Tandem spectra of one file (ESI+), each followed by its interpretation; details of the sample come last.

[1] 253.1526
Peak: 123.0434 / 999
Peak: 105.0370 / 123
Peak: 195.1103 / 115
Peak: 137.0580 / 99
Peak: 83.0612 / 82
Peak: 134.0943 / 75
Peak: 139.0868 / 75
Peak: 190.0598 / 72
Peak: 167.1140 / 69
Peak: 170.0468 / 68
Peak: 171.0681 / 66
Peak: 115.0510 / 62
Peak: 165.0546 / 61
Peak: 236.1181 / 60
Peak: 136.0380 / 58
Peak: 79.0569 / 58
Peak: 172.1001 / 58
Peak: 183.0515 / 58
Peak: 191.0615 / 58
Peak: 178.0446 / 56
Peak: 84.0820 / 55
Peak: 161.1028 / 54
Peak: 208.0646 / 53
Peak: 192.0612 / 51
By mass alone: 83.0612 C4H7N2+. Tentative formulas, best first: C13H21N2O3+, score 0.43. Eluted at 71 s.

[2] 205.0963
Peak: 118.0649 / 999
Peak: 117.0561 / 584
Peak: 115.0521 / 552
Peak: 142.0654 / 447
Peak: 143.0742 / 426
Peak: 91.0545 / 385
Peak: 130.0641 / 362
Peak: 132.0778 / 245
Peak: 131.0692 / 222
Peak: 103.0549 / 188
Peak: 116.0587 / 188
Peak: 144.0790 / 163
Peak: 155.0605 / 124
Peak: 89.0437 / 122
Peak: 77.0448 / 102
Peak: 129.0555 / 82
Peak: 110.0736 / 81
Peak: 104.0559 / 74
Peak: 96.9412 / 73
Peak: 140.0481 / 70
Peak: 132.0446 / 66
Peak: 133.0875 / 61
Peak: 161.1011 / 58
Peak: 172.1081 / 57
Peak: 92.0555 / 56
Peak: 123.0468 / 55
C11H13N2O2+; most likely C11H12N2O2 as [M+H]+. No structure assigned. Eluted at 146 s.
Ranked candidates for C11H12N2O2 [M+H]+: Tryptophan, NC(Cc1c[nH]c2ccccc12)C(=O)O (15%) | none of these (85%)
Peak formulas, by exact mass: m/z 91.0545 C7H7+ | m/z 103.0549 C8H7+ | m/z 118.0649 C8H8N+ (loss of C3H5NO2) | m/z 130.0641 C9H8N+ (loss of C2H5NO2) | m/z 132.0446 C8H6NO+ (loss of C3H7NO) | m/z 140.0481 C10H6N+ (loss of CH7NO2) | m/z 142.0654 C10H8N+ (loss of CH5NO2) | m/z 155.0605 C10H7N2+ (loss of CH6O2)

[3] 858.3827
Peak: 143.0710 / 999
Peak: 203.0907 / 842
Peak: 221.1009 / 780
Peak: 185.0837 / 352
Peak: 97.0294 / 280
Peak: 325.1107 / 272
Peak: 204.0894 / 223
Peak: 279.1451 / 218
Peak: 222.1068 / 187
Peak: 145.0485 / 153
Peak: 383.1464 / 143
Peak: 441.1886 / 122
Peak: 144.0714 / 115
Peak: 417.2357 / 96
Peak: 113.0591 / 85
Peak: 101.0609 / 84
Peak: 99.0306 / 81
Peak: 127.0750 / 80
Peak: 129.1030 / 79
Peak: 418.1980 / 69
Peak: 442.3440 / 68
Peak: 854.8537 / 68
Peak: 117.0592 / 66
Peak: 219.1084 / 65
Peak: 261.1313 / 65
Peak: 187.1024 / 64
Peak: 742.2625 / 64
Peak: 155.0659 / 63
By mass alone: 129.1030 C6H13N2O+, 97.0294 C5H5O2+. Eluted at 158 s.

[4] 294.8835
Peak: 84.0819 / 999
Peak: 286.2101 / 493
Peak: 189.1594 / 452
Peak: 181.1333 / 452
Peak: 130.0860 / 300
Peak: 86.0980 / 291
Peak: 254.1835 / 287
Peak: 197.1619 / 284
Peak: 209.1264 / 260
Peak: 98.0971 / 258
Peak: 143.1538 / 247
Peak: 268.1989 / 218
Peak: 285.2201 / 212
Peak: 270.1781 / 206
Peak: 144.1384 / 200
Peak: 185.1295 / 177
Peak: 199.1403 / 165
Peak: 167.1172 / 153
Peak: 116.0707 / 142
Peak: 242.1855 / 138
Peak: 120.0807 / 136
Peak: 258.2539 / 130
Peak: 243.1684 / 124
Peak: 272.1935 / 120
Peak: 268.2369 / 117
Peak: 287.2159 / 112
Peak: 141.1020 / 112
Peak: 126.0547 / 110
By mass alone: 84.0819 C5H10N+. Eluted at 160 s.

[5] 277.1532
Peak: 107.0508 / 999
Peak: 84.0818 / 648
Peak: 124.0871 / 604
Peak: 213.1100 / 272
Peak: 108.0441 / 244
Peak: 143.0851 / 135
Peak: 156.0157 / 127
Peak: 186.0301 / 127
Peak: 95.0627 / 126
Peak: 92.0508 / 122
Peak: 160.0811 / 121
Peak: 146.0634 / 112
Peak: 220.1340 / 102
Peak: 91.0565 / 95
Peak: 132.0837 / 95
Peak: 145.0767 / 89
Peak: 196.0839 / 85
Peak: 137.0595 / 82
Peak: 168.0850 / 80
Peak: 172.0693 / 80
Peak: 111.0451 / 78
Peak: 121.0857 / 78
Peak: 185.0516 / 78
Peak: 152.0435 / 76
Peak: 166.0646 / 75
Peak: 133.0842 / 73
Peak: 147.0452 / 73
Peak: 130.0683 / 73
Best ion formula, uncertain: C15H21N2O3+. Some main peaks are unassigned, so the spectrum may be mixed. Eluted at 167 s.

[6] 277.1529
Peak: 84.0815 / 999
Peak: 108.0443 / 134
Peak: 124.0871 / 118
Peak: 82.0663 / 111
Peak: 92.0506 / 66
C15H21N2O3+; most likely C15H20N2O3 as [M+H]+. No structure assigned. Eluted at 171 s.
Peak formulas, by exact mass: m/z 84.0815 C5H10N+ | m/z 92.0506 C6H6N+ | m/z 108.0443 C6H6NO+

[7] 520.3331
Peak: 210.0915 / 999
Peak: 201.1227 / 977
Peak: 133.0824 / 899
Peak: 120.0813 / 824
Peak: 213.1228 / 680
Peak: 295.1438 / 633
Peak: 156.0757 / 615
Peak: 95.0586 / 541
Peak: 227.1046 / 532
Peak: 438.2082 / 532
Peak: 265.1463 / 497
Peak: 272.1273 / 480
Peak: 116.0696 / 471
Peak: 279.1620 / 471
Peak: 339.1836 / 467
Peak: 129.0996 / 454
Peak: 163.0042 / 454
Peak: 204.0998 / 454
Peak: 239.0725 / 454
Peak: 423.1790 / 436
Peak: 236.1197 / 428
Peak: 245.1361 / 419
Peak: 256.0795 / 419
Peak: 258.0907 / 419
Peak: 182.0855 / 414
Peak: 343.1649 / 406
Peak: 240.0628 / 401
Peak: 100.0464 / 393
Best ion formula, uncertain: C22H50NO12+. This scan alone may not settle the call. Eluted at 187 s.

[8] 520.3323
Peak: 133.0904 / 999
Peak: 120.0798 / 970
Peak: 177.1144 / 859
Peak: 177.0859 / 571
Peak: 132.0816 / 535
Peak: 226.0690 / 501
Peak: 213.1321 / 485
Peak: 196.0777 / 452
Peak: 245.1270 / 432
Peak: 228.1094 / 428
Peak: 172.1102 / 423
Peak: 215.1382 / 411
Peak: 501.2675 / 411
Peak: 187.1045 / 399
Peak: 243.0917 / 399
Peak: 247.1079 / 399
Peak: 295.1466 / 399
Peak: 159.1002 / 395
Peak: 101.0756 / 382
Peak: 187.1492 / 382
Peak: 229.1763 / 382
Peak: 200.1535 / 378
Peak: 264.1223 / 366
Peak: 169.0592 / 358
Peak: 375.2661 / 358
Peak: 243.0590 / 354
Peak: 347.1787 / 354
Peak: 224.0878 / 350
Best ion formula, uncertain: C22H50NO12+. This scan alone may not settle the call. Eluted at 188 s.

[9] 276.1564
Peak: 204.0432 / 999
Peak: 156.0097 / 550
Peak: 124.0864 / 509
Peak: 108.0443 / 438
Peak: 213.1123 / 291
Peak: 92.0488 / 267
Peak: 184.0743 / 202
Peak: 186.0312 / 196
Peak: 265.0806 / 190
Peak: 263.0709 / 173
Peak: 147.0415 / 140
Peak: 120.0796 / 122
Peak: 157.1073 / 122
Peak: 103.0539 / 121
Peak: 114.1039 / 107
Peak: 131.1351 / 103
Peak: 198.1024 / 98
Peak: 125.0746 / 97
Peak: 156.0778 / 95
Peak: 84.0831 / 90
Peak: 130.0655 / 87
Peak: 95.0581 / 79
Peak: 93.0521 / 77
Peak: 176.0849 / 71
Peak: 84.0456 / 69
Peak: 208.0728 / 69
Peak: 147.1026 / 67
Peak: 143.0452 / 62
Mass differences fit C6H10O5 to 114.1039. Eluted at 190 s.

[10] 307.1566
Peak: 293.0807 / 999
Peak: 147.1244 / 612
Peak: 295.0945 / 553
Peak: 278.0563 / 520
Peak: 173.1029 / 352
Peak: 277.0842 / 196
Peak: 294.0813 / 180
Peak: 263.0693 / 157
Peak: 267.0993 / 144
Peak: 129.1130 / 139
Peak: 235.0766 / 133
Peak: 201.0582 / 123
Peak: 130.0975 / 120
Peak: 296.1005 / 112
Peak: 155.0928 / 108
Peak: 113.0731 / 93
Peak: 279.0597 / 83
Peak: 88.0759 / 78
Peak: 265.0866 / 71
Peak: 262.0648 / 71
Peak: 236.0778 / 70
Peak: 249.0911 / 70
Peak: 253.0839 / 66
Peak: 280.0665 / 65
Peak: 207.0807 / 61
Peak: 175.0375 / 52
Reads as metal adduct ion. Eluted at 191 s.

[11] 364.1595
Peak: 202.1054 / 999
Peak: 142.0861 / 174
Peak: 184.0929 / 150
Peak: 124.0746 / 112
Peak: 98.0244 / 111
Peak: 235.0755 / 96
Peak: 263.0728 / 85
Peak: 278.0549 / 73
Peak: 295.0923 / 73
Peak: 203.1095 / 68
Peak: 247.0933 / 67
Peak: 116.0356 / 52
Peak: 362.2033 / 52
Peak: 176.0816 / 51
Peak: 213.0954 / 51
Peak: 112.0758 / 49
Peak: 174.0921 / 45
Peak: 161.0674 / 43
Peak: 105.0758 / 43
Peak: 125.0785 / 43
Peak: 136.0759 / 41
Best ion formula, uncertain: C16H22N5O5+. Another ion of the same compound would help confirm this. Eluted at 191 s.
Peak formulas, by exact mass: m/z 98.0244 C4H4NO2+ | m/z 112.0758 C6H10NO+ | m/z 124.0746 C7H10NO+ | m/z 136.0759 C8H10NO+ | m/z 142.0861 C7H12NO2+ | m/z 161.0674 C4H9N4O3+ | m/z 174.0921 C11H12NO+ | m/z 176.0816 C9H10N3O+ | m/z 184.0929 C4H14N3O5+

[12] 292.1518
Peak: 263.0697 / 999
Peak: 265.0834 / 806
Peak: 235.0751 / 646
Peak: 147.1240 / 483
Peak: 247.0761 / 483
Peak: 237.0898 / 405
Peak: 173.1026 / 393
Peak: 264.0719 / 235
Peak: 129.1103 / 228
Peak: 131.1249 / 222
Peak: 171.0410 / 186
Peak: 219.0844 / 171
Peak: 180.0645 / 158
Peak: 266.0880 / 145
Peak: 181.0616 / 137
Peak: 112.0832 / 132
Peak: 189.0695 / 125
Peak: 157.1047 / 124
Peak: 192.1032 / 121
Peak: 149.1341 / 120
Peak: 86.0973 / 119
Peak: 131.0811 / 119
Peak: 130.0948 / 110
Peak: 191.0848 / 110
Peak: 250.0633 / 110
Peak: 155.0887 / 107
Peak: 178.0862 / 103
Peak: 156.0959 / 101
By mass alone: 147.1240 C5H15N4O+, 86.0973 C5H12N+. Eluted at 191 s.

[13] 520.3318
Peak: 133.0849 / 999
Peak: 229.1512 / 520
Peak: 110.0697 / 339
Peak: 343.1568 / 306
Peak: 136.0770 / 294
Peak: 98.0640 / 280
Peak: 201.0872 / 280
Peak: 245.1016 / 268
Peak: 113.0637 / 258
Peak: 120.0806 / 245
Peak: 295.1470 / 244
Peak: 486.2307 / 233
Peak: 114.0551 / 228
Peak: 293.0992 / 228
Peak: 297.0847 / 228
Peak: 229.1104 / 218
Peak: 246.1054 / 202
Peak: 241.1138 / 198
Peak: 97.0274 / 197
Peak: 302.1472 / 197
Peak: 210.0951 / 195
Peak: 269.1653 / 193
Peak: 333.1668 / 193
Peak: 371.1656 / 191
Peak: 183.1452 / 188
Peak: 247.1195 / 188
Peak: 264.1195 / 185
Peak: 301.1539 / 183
Composition C22H50NO12+; not identified further. This scan alone may not settle the call. Some main peaks are unassigned, so the spectrum may be mixed. Eluted at 195 s.

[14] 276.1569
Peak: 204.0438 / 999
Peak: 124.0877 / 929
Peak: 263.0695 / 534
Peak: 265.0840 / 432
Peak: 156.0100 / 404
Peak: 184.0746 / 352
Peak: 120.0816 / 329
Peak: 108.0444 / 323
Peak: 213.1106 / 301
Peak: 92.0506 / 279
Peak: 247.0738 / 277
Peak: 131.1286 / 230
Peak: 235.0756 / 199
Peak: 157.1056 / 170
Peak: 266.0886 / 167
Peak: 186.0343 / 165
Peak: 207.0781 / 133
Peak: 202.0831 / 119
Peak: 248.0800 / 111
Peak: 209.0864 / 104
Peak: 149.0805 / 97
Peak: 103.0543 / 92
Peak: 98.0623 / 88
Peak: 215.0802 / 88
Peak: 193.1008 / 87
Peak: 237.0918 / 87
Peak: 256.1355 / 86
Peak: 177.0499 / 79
By mass alone: 131.1286 C5H15N4+, 120.0816 C8H10N+. Eluted at 195 s.

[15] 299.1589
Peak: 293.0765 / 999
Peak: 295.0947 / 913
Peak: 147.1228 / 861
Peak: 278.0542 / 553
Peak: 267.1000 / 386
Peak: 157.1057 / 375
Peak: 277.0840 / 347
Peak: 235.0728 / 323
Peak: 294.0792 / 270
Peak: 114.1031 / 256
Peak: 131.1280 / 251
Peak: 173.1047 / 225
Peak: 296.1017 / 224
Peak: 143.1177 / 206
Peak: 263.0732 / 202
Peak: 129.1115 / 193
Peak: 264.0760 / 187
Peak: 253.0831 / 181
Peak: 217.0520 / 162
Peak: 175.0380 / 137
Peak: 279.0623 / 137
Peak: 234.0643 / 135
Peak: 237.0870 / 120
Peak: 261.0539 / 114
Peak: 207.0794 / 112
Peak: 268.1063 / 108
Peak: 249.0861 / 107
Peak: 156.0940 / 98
By mass alone: 147.1228 C5H15N4O+, 131.1280 C5H15N4+. Eluted at 198 s.

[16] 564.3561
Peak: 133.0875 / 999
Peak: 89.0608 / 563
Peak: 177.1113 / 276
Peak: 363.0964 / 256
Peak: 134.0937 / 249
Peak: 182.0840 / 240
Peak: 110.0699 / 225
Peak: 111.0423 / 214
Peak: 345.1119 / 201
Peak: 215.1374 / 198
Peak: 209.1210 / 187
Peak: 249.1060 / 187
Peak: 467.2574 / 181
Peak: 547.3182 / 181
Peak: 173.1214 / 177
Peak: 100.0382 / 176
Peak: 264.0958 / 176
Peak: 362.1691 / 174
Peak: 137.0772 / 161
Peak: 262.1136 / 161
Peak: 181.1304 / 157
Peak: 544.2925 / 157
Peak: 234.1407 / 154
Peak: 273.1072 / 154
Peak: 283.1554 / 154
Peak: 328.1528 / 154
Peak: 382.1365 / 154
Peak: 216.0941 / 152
Best ion formula, uncertain: C24H54NO13+. This scan alone may not settle the call. Eluted at 198 s.

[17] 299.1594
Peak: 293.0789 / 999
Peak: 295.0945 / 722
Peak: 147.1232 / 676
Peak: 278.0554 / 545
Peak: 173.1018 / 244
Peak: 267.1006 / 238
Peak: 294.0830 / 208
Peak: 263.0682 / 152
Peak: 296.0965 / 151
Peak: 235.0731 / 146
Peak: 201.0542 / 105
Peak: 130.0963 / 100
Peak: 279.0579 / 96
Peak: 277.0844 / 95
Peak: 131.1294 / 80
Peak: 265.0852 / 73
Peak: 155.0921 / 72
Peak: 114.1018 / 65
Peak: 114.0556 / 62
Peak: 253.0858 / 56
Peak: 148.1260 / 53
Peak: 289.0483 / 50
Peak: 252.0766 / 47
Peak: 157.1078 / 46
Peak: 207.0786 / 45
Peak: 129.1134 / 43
By mass alone: 147.1232 C5H15N4O+, 131.1294 C5H15N4+, 130.0963 C5H12N3O+, 114.0556 C5H8NO2+. Eluted at 199 s.

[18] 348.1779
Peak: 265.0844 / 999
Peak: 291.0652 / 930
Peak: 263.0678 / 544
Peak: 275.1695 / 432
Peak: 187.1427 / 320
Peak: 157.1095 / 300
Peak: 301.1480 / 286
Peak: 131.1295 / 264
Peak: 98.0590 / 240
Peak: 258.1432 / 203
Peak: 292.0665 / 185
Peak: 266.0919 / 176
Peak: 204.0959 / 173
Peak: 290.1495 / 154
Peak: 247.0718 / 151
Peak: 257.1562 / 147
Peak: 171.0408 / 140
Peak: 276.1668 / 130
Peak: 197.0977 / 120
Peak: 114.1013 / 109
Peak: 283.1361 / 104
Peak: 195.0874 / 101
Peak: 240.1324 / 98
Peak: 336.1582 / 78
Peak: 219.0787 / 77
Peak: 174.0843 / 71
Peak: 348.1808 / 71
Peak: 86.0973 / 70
By mass alone: 131.1295 C5H15N4+, 114.1013 C5H12N3+, 86.0973 C5H12N+. Eluted at 199 s.

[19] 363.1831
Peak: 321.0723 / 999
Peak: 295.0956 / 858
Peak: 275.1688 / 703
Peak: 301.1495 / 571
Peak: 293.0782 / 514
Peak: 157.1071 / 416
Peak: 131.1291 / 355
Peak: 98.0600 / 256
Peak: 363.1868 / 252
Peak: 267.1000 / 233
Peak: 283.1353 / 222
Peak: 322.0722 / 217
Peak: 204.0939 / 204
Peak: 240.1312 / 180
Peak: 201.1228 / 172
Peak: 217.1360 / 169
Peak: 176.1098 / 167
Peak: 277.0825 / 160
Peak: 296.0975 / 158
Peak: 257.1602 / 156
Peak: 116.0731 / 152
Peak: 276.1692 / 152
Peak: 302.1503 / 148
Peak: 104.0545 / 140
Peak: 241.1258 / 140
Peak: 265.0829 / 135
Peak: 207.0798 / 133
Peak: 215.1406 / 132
By mass alone: 131.1291 C5H15N4+. Eluted at 199 s.

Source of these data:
Organisms in the study include: Homo sapiens, Bacteria
Acquired on: Orbitrap Fusion
Preparation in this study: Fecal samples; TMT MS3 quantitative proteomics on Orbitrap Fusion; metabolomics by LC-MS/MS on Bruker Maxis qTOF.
Project: UC Severity Multiomics MSV000082094
Keywords: Ulcerative Colitis, Metaproteomics, Quantitative Proteomics
